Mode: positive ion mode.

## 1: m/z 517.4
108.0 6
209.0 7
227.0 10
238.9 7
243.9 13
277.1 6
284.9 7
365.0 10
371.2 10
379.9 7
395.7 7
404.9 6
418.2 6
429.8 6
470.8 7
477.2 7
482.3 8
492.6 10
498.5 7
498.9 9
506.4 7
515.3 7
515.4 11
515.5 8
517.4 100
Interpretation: Ion formula probably C29H49N4O4+. This ion alone may not settle the call. Retention time: 290 s.

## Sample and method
Sample origin: Cyanobacteria
Mass spectrometer: maXis
Preparation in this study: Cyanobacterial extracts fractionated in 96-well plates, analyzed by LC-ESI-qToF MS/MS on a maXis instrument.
Method: LC-ESI-qToF MS/MS, maXis
Study: Cyanobacteria
